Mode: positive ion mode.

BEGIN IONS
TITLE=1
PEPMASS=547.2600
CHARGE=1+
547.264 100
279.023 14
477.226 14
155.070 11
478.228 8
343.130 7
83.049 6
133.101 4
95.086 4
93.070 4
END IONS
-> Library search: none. Formula: undetermined. Low-mass fragments fit 133.101 C10H13+, 95.086 C7H11+, 93.070 C7H9+. Retention time: 601 s.

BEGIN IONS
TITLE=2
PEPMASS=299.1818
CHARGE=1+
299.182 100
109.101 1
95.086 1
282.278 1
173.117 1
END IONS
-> C14H28NaO5+; most likely C14H28O5 as [M+Na]+. No structure assigned. Another ion of the same compound would help confirm this. Retention time: 603 s.
Annotated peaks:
  m/z 299.182 C14H28NaO5+ precursor
  m/z 173.117 C9H17O3+
  m/z 109.101 C8H13+
  m/z 95.086 C7H11+

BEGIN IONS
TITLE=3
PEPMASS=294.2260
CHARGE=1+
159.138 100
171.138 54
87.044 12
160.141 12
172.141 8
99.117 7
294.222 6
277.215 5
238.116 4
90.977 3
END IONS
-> C14H32NO5+; most likely C14H28O5 as [M+NH4]+. No structure assigned. Retention time: 603 s.
Annotated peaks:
  m/z 159.138 C9H19O2+
  m/z 99.117 C7H15+
  m/z 87.044 C4H7O2+

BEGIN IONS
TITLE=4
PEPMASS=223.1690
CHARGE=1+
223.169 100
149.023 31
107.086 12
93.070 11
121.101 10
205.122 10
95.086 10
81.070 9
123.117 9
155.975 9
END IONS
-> C14H23O2+; most likely C14H22O2 as [M+H]+. No structure assigned. A better scan would help confirm this. Retention time: 604 s.
Annotated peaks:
  m/z 223.169 C14H23O2+ precursor
  m/z 123.117 C9H15+
  m/z 121.101 C9H13+
  m/z 107.086 C8H11+
  m/z 95.086 C7H11+
  m/z 93.070 C7H9+
  m/z 81.070 C6H9+

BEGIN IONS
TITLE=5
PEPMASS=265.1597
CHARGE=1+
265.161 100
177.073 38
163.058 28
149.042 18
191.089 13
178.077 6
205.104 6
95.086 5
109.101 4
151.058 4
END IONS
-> Best ion formula, uncertain: C16H25OS+. A better scan would help confirm this. Retention time: 604 s.
Annotated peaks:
  m/z 265.161 C16H25OS+ precursor
  m/z 205.104 C13H17S+ (C3H8O lost)
  m/z 191.089 C12H15S+ (C4H10O lost)
  m/z 177.073 C11H13S+ (C5H12O lost)
  m/z 163.058 C10H11S+
  m/z 151.058 C9H11S+
  m/z 149.042 C9H9S+
  m/z 109.101 C8H13+
  m/z 95.086 C7H11+

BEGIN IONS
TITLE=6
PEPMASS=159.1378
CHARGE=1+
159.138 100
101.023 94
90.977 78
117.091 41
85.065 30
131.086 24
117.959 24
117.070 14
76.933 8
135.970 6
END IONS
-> C9H19O2+; most likely C9H18O2 as [M+H]+. No structure assigned. Retention time: 604 s.

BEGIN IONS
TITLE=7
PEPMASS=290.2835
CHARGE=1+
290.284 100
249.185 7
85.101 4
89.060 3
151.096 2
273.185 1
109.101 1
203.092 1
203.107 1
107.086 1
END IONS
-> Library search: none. Formula: undetermined. Low-mass fragments fit 109.101 C8H13+, 107.086 C8H11+, 89.060 C4H9O2+, 85.101 C6H13+. Retention time: 605 s.

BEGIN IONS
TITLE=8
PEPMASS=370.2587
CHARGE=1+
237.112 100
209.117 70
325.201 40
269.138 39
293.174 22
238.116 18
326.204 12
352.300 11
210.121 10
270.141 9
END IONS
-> Best ion formula, uncertain: C20H36NO5+. Retention time: 605 s.
Annotated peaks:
  m/z 325.201 C18H29O5+ (C2H7N lost)
  m/z 293.174 C17H25O4+ (C3H11NO lost)
  m/z 269.138 C14H21O5+
  m/z 209.117 C12H17O3+

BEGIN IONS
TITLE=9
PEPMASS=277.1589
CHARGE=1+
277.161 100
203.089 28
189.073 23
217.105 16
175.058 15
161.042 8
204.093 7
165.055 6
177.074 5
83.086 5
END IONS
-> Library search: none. Formula: undetermined. Low-mass fragments fit 83.086 C6H11+. Retention time: 606 s.

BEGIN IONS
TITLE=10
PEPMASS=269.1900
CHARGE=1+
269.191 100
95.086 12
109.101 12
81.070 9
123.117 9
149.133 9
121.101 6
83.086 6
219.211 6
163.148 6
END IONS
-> Best ion formula, uncertain: C19H25O+. A better scan would help confirm this. Retention time: 607 s.
Annotated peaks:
  m/z 269.191 C19H25O+ precursor
  m/z 163.148 C12H19+
  m/z 149.133 C11H17+
  m/z 123.117 C9H15+
  m/z 121.101 C9H13+
  m/z 109.101 C8H13+
  m/z 95.086 C7H11+
  m/z 83.086 C6H11+
  m/z 81.070 C6H9+

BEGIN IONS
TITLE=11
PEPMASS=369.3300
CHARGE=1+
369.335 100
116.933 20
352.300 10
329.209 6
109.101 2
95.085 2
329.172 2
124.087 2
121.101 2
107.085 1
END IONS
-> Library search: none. Formula: undetermined. Low-mass fragments fit 121.101 C9H13+, 109.101 C8H13+, 107.085 C8H11+, 95.085 C7H11+. Retention time: 607 s.

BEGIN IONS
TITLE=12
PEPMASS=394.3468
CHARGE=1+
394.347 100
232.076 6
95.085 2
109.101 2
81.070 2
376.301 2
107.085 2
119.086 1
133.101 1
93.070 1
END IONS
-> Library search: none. Formula: undetermined. Low-mass fragments fit 133.101 C10H13+, 119.086 C9H11+, 109.101 C8H13+, 107.085 C8H11+, 95.085 C7H11+, 93.070 C7H9+, 81.070 C6H9+. Retention time: 610 s.

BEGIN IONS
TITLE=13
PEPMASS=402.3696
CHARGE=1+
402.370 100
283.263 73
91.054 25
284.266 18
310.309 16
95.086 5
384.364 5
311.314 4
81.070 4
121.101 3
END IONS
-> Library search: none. Formula: undetermined. Low-mass fragments fit 95.086 C7H11+, 91.054 C7H7+, 81.070 C6H9+. Retention time: 610 s.

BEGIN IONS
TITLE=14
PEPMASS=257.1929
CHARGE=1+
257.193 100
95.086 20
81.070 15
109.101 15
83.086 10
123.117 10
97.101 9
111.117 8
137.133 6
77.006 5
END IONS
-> C15H29OS+; most likely C15H28OS as [M+H]+. No structure assigned. Retention time: 612 s.
Annotated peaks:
  m/z 257.193 C15H29OS+ precursor
  m/z 137.133 C10H17+
  m/z 123.117 C9H15+
  m/z 111.117 C8H15+
  m/z 109.101 C8H13+
  m/z 97.101 C7H13+
  m/z 95.086 C7H11+
  m/z 83.086 C6H11+
  m/z 81.070 C6H9+
  m/z 77.006 C2H5OS+

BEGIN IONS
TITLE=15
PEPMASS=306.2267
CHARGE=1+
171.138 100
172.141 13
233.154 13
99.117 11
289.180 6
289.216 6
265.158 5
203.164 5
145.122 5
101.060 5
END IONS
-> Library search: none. Candidate ion formulas, none certain: C15H32NO5+ (66% of fragment height). Low-mass fragments fit 99.117 C7H15+. Retention time: 614 s.

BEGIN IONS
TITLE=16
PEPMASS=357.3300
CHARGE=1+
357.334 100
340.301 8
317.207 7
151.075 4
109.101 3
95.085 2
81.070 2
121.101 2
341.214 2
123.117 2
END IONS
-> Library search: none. Formula: undetermined. Low-mass fragments fit 123.117 C9H15+, 121.101 C9H13+, 109.101 C8H13+, 95.085 C7H11+, 81.070 C6H9+. Retention time: 615 s.

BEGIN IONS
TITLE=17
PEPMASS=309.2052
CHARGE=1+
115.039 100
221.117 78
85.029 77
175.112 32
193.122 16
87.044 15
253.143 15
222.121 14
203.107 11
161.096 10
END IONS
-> C18H29O4+; most likely C18H28O4 as [M+H]+. No structure assigned. Retention time: 616 s.
Annotated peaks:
  m/z 253.143 C14H21O4+ (C4H8 lost)
  m/z 221.117 C13H17O3+ (C5H12O lost)
  m/z 193.122 C12H17O2+
  m/z 175.112 C12H15O+
  m/z 161.096 C11H13O+
  m/z 115.039 C5H7O3+
  m/z 87.044 C4H7O2+
  m/z 85.029 C4H5O2+

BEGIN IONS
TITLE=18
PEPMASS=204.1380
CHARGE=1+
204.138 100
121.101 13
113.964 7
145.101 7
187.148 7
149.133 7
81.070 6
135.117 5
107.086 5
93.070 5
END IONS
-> Best ion formula, uncertain: C13H18NO+. Retention time: 616 s.
Annotated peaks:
  m/z 204.138 C13H18NO+ precursor
  m/z 149.133 C11H17+ (C2HNO lost)
  m/z 145.101 C11H13+ (C2H5NO lost)
  m/z 135.117 C10H15+ (C3H3NO lost)
  m/z 121.101 C9H13+ (C4H5NO lost)
  m/z 107.086 C8H11+ (C5H7NO lost)
  m/z 93.070 C7H9+
  m/z 81.070 C6H9+

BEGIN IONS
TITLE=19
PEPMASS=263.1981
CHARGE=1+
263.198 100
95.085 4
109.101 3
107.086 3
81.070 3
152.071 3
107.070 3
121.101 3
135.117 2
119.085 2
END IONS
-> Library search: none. Formula: undetermined. Low-mass fragments fit 109.101 C8H13+, 107.070 C4H11O3+, 95.085 C7H11+, 81.070 C6H9+. Retention time: 616 s.

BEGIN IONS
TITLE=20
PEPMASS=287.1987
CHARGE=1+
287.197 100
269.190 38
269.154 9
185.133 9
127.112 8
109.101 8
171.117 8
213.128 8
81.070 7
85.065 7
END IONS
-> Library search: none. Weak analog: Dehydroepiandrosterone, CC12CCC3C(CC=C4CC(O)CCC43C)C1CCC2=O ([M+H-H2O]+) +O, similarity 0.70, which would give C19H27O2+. Candidate ion formulas, none certain: C19H27O2+ (85% of fragment height). Assuming C19H27O2+: peaks explained: 269.190 C19H25O+, 213.128 C15H17O+, 185.133 C14H17+, 171.117 C13H15+, 127.112 C8H15O+, 109.101 C8H13+, 85.065 C5H9O+, 81.070 C6H9+. Retention time: 617 s.

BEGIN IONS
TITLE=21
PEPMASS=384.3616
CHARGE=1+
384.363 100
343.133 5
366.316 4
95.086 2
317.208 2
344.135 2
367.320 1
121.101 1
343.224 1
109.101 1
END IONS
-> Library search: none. Formula: undetermined. Low-mass fragments fit 121.101 C9H13+, 109.101 C8H13+, 95.086 C7H11+. Retention time: 619 s.

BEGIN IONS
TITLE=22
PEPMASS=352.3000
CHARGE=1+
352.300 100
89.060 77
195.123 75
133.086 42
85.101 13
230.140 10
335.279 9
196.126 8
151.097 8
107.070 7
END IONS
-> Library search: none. Formula: undetermined. Low-mass fragments fit 107.070 C4H11O3+, 89.060 C4H9O2+, 85.101 C6H13+. Retention time: 619 s.

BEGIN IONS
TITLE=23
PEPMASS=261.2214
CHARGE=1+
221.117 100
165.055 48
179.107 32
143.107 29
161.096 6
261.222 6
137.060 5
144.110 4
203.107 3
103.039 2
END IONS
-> Best ion formula, uncertain: C18H29O+. Another ion of the same compound would help confirm this. Some main peaks are unassigned, so the spectrum may be mixed. Retention time: 620 s.

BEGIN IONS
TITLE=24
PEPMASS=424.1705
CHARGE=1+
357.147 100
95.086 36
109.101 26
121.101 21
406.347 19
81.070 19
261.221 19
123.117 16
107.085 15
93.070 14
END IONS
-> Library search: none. Formula: undetermined. Low-mass fragments fit 123.117 C9H15+, 121.101 C9H13+, 109.101 C8H13+, 107.085 C8H11+, 95.086 C7H11+, 93.070 C7H9+, 81.070 C6H9+. Retention time: 621 s.

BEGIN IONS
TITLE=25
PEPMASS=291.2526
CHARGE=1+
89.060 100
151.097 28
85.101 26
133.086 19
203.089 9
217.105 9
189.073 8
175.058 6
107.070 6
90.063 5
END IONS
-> [M+H]+ of C16H34O4; a weak lead is 2-[2-(2-decoxyethoxy)ethoxy]ethanol, CCCCCCCCCCOCCOCCOCCO or something close to it. Class: Organooxygen compounds. Retention time: 621 s.
Ranked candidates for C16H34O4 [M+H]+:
  2-[2-(2-decoxyethoxy)ethoxy]ethanol, CCCCCCCCCCOCCOCCOCCO (0.55)
  2-[2-[2-(8-methylnonoxy)ethoxy]ethoxy]ethanol, CC(C)CCCCCCCOCCOCCOCCO (0.07)
  2-[2-[2-(3-methylnonoxy)ethoxy]ethoxy]ethanol, CCCCCCC(C)CCOCCOCCOCCO (0.03)
  2-[2-[2-(7-methylnonoxy)ethoxy]ethoxy]ethanol, CCC(C)CCCCCCOCCOCCOCCO (0.03)
  other (0.32)
Annotated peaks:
  m/z 151.097 C6H15O4+
  m/z 107.070 C4H11O3+
  m/z 85.101 C6H13+

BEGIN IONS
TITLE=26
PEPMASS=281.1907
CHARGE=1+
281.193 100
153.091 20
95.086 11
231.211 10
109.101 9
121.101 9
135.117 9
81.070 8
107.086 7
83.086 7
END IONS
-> C15H30NaOS+; most likely C15H30OS as [M+Na]+. No structure assigned. Another ion of the same compound would help confirm this. Retention time: 621 s.
Annotated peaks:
  m/z 281.193 C15H30NaOS+ precursor
  m/z 135.117 C10H15+
  m/z 121.101 C9H13+
  m/z 109.101 C8H13+
  m/z 107.086 C8H11+
  m/z 95.086 C7H11+
  m/z 83.086 C6H11+
  m/z 81.070 C6H9+

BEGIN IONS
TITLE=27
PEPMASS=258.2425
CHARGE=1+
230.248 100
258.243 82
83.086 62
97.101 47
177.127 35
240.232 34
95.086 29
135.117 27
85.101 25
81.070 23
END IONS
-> C15H32NO2+; most likely C15H31NO2 as [M+H]+. No structure assigned. Retention time: 622 s.
Annotated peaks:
  m/z 258.243 C15H32NO2+ precursor
  m/z 240.232 C15H30NO+ (H2O lost)
  m/z 230.248 C14H32NO+ (CO lost)
  m/z 135.117 C10H15+
  m/z 97.101 C7H13+
  m/z 95.086 C7H11+
  m/z 85.101 C6H13+
  m/z 83.086 C6H11+
  m/z 81.070 C6H9+

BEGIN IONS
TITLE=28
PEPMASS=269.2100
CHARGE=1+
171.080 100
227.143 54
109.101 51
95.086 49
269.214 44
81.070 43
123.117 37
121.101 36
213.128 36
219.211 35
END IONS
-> Best ion formula, uncertain: C16H29O3+. A better scan would help confirm this. Retention time: 623 s.
Annotated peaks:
  m/z 269.214 C16H29O3+ precursor
  m/z 123.117 C9H15+
  m/z 121.101 C9H13+
  m/z 109.101 C8H13+
  m/z 95.086 C7H11+
  m/z 81.070 C6H9+

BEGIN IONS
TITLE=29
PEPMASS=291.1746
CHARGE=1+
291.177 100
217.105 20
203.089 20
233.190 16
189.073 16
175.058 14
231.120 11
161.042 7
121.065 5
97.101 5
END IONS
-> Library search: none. Formula: undetermined. Low-mass fragments fit 97.101 C7H13+. Retention time: 623 s.

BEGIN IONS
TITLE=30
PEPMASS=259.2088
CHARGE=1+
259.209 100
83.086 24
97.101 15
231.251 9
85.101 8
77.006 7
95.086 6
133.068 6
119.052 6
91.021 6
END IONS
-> C15H31OS+; most likely C15H30OS as [M+H]+. No structure assigned. Retention time: 624 s.
Annotated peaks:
  m/z 259.209 C15H31OS+ precursor
  m/z 133.068 C6H13OS+
  m/z 119.052 C5H11OS+
  m/z 97.101 C7H13+
  m/z 95.086 C7H11+
  m/z 91.021 C3H7OS+
  m/z 85.101 C6H13+
  m/z 83.086 C6H11+
  m/z 77.006 C2H5OS+

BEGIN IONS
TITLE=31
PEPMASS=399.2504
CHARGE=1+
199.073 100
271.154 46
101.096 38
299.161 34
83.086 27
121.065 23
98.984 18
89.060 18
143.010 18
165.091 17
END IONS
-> Likely Tri(butoxyethyl)phosphate, CCCCOCCOP(=O)(OCCOCCCC)OCCOCCCC or a close isomer (C18H39O7P, [M+H]+). Retention time: 624 s.
Ranked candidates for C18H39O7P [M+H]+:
  Tri(butoxyethyl)phosphate, CCCCOCCOP(=O)(OCCOCCCC)OCCOCCCC (0.50)
  other (0.50)
Annotated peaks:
  m/z 299.161 C12H28O6P+
  m/z 199.073 C6H16O5P+
  m/z 165.091 C10H13O2+
  m/z 143.010 C2H8O5P+
  m/z 121.065 C8H9O+
  m/z 101.096 C6H13O+
  m/z 98.984 H4O4P+
  m/z 89.060 C4H9O2+
  m/z 83.086 C6H11+

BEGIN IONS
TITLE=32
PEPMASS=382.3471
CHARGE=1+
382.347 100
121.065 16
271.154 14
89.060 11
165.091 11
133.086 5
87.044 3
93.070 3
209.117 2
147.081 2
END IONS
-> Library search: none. Formula: undetermined. Low-mass fragments fit 93.070 C7H9+, 89.060 C4H9O2+, 87.044 C4H7O2+. Retention time: 625 s.

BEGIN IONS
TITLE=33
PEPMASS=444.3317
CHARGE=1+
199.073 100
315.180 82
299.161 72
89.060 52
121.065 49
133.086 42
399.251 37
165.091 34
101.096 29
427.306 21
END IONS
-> The ion is C24H46NO6+. Retention time: 625 s.
Annotated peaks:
  m/z 427.306 C24H43O6+ (NH3 lost)
  m/z 315.180 C16H27O6+
  m/z 165.091 C10H13O2+
  m/z 121.065 C8H9O+
  m/z 101.096 C6H13O+

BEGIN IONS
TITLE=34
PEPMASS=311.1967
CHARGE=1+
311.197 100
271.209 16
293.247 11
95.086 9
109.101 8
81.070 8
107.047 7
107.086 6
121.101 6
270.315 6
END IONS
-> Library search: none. Formula: undetermined. Low-mass fragments fit 121.101 C9H13+, 109.101 C8H13+, 107.086 C8H11+, 95.086 C7H11+, 81.070 C6H9+. Retention time: 627 s.

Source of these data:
Source given for the study: environmental samples
Mass spectrometer: Q Exactive
Preparation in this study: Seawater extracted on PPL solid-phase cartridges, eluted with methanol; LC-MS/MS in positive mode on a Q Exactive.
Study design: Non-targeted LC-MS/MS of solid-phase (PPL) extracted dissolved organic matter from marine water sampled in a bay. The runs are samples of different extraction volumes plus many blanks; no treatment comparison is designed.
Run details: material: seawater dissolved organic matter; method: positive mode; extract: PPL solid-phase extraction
Study: Marine DOM Hawaii K-Bay Survey
